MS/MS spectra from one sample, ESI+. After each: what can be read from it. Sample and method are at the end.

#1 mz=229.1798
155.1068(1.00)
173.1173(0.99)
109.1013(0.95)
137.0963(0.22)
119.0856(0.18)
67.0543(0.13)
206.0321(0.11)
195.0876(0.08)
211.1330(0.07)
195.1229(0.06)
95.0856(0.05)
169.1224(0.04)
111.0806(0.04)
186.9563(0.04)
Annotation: Ion C13H25O3+, likely [M+H]+ of C13H24O3; structure open. RT 0.5 min.
Assigned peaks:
  67.0543 C5H7+
  95.0856 C7H11+
  109.1013 C8H13+
  111.0806 C7H11O+
  119.0856 C9H11+
  155.1068 C9H15O2+ (C4H10O lost)
  169.1224 C10H17O2+ (C3H8O lost)
  173.1173 C9H17O3+ (C4H8 lost)

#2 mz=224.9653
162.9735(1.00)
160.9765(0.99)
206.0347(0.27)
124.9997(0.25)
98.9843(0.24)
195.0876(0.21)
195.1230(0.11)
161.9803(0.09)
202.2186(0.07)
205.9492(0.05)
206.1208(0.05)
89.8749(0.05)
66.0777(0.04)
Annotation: Reads as iron adduct ion (FeC6H7N3OS+). RT 1.0 min.

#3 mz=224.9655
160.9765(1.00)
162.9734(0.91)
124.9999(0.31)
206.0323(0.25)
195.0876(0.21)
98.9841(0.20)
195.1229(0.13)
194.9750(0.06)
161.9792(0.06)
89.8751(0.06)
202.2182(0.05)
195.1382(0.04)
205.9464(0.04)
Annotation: Reads as iron adduct ion (FeC6H7N3OS+). RT 0.2 min.

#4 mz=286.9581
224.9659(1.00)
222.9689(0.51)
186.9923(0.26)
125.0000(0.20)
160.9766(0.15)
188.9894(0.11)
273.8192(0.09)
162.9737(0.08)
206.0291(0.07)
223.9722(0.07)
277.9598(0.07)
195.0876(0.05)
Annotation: Best ion formula, uncertain: C6H13Cl3O4P+. What was isolated is the M+2 isotope of that ion. RT 1.0 min.

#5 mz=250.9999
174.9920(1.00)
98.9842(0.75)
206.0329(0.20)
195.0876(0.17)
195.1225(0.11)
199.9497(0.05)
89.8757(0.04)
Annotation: Best ion formula, uncertain: C6H14Cl2O4P+. RT 0.7 min.
Ranked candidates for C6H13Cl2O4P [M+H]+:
  33% Bis-(1-chloro-2-propyl) phosphate, CC(CCl)OP(=O)(O)OC(C)CCl
  67% other

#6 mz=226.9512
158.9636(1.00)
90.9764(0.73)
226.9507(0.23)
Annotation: Likely inorganic or metal-containing ion. RT 1.1 min.

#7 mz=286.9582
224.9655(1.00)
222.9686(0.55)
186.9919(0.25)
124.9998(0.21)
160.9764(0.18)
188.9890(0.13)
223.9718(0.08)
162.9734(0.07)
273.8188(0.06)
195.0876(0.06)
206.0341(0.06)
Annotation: The ion is C6H13Cl3O4P+. What was isolated is the M+2 isotope of that ion. RT 0.1 min.

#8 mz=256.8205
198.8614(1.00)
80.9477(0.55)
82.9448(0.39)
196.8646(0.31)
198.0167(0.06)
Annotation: Likely inorganic or metal-containing ion. RT 1.1 min.

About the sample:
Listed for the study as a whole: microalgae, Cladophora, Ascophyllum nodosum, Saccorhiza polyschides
Acquired on: LTQ Orbitrap
This injection: extract: ethyl acetate; material: microalgal culture extract; strain: CCAP 66-21A
Title: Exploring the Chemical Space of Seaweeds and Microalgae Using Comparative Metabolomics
